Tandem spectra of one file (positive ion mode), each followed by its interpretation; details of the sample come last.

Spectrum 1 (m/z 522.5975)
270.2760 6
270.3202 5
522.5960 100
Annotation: Tentative composition C36H76N+. A better scan would help confirm this. tR 655 s.

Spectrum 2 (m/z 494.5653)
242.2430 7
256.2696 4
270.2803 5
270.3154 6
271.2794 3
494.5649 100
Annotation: Tentative composition C34H72N+. tR 657 s.

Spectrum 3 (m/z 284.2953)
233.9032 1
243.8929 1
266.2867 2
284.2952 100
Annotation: Ion formula C18H38NO+; adduct and structure open. tR 673 s.

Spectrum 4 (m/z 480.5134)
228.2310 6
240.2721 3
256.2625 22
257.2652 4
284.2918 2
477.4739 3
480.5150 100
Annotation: Likely formula C32H65NO ([M+H]+, ion C32H66NO+). tR 677 s.
Structure candidates for C32H65NO [M+H]+, most likely first: N-octadecyltetradecanamide, CCCCCCCCCCCCCCCCCCNC(=O)CCCCCCCCCCCCC 0.28 | N-hexadecylhexadecanamide, CCCCCCCCCCCCCCCCNC(=O)CCCCCCCCCCCCCCC 0.24 | N-tetradecyloctadecanamide, CCCCCCCCCCCCCCCCCC(=O)NCCCCCCCCCCCCCC 0.07 | something else 0.41
Fragment ions: 228.2310 = C14H30NO+ | 256.2625 = C16H34NO+ | 480.5150 = C32H66NO+ (precursor)

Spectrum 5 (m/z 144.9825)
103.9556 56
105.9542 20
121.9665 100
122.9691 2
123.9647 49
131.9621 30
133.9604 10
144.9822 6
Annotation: Likely inorganic or metal-containing ion. tR 677 s.

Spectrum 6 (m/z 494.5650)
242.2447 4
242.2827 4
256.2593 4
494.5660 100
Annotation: Tentative composition C34H72N+. tR 688 s.

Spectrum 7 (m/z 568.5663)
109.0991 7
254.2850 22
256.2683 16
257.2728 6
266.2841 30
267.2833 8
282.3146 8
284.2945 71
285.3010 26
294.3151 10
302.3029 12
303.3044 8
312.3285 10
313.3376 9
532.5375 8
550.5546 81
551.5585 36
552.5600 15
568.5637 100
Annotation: Probably Cer 36:0;O2, C36H73NO3, as [M+H]+. tR 690 s.
Fragment ions: 254.2850 = C17H36N+ | 266.2841 = C18H36N+ | 282.3146 = C19H40N+ | 284.2945 = C18H38NO+ | 294.3151 = C20H40N+ | 303.3044 = C22H39+ | 550.5546 = C36H72NO2+ (H2O lost) | 568.5637 = C36H74NO3+ (precursor)

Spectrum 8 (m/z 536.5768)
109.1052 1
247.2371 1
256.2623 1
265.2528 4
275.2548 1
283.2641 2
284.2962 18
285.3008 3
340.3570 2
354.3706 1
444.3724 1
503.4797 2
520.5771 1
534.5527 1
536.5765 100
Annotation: Likely formula C36H73NO ([M+H]+, ion C36H74NO+). tR 701 s.
Structure candidates for C36H73NO [M+H]+, most likely first: N-octadecyloctadecanamide, CCCCCCCCCCCCCCCCCCNC(=O)CCCCCCCCCCCCCCCCC 0.49 | something else 0.51
Fragment ions: 256.2623 = C16H34NO+ | 265.2528 = C18H33O+ | 284.2962 = C18H38NO+ | 340.3570 = C22H46NO+ | 354.3706 = C23H48NO+ | 536.5765 = C36H74NO+ (precursor)

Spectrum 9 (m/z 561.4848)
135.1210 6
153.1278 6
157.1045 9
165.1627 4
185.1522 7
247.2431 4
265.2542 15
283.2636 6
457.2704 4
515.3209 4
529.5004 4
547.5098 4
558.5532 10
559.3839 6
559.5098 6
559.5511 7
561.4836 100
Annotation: Ion formula C34H66NaO4+; adduct and structure open. Another ion of the same compound would help confirm this. tR 705 s.

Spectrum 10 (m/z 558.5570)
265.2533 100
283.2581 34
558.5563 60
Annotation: Likely formula C36H73NO ([M+Na]+, ion C36H73NNaO+). Another ion of the same compound would help confirm this. tR 708 s.
Fragment ions: 265.2533 = C18H33O+ | 558.5563 = C36H73NNaO+ (precursor)

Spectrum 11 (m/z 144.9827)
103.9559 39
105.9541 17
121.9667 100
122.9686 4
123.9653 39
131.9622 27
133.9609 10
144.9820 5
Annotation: Likely inorganic or metal-containing ion. tR 710 s.

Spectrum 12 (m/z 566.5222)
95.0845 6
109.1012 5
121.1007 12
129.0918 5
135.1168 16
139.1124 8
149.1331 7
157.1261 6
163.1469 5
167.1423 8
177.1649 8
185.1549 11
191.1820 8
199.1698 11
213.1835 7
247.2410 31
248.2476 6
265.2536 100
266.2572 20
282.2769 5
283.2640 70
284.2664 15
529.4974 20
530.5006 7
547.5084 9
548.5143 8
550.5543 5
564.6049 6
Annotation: Ion formula C36H69O4+; adduct and structure open. Likely class: Fatty Acyls. The selected precursor is its M+1 isotope peak. tR 710 s.

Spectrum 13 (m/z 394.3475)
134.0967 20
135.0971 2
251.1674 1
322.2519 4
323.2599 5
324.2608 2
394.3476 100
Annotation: Likely DODPA, CC(C)(C)CC(C)(C)c1ccc(Nc2ccc(C(C)(C)CC(C)(C)C)cc2)cc1 (C28H43N, [M+H]+). Likely class: Benzene and substituted derivatives. tR 725 s.
Structure candidates for C28H43N [M+H]+, most likely first: DODPA, CC(C)(C)CC(C)(C)c1ccc(Nc2ccc(C(C)(C)CC(C)(C)C)cc2)cc1 0.71 | CCCCCC(C)(C)c1ccc(Nc2ccc(C(C)(C)CCCCC)cc2)cc1 0.12 | CCC(C)(C)C(C)(C)c1ccc(Nc2ccc(C(C)(C)C(C)(C)CC)cc2)cc1 0.04 | something else 0.13
Fragment ions: 134.0967 = C9H12N+ | 322.2519 = C23H32N+ from *C(C)(C)c1ccc(Nc2ccc(C(C)(C)CC(C)(C)C)cc2)cc1 | 323.2599 = C23H33N+• | 394.3476 = C28H44N+ (precursor)

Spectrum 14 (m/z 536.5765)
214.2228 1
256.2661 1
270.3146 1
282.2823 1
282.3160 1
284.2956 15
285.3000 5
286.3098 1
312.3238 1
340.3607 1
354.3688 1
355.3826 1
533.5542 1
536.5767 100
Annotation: [M+H]+ of C36H73NO; a weak lead is N-octadecyloctadecanamide, CCCCCCCCCCCCCCCCCCNC(=O)CCCCCCCCCCCCCCCCC or something close to it. tR 731 s.
Structure candidates for C36H73NO [M+H]+, most likely first: N-octadecyloctadecanamide, CCCCCCCCCCCCCCCCCCNC(=O)CCCCCCCCCCCCCCCCC 0.66 | 16-methyl-N-(16-methylheptadecyl)heptadecanamide, CC(C)CCCCCCCCCCCCCCCNC(=O)CCCCCCCCCCCCCCC(C)C 0.04 | something else 0.30
Fragment ions: 270.3146 = C18H40N+ | 282.3160 = C19H40N+ | 284.2956 = C18H38NO+ | 286.3098 = C18H40NO+ | 312.3238 = C20H42NO+ | 536.5767 = C36H74NO+ (precursor)

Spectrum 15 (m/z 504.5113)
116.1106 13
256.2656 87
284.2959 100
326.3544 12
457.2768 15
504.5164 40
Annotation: Tentative composition C32H67NNaO+. Another ion of the same compound would help confirm this. tR 735 s.

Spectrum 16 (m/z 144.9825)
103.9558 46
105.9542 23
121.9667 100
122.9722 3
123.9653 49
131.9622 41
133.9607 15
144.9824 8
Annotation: Likely inorganic or metal-containing ion. tR 742 s.

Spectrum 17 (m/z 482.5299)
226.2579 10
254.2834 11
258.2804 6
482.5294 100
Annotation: Ion formula C32H68NO+; adduct and structure open. A better scan would help confirm this. tR 748 s.
Fragment ions: 254.2834 = C17H36N+ | 258.2804 = C16H36NO+ | 482.5294 = C32H68NO+ (precursor)

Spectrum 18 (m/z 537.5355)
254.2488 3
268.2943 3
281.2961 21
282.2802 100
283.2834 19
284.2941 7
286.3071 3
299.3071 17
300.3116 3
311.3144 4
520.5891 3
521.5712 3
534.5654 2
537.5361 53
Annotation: [M+H]+ of C34H68N2O2; a weak lead is N-[2-(hexadecanoylamino)ethyl]hexadecanamide, CCCCCCCCCCCCCCCC(=O)NCCNC(=O)CCCCCCCCCCCCCCC or something close to it. Likely class: Fatty Acyls. tR 760 s.
Structure candidates for C34H68N2O2 [M+H]+, most likely first: N-[2-(hexadecanoylamino)ethyl]hexadecanamide, CCCCCCCCCCCCCCCC(=O)NCCNC(=O)CCCCCCCCCCCCCCC 0.67 | something else 0.33
Fragment ions: 281.2961 = C18H37N2+ | 282.2802 = C18H36NO+ | 284.2941 = C18H38NO+ | 299.3071 = C18H39N2O+ | 537.5361 = C34H69N2O2+ (precursor)

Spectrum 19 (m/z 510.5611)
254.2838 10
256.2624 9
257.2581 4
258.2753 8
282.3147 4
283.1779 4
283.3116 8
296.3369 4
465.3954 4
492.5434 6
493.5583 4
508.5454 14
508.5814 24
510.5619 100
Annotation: Ion formula C34H72NO+; adduct and structure open. A better scan would help confirm this. tR 760 s.

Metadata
Mass spectrometer: maXis
Study design: Fecal samples from people with cystic fibrosis were profiled by LC-MS for GNPS analysis.
Run type: blank
Study: CF Fecal study
MassIVE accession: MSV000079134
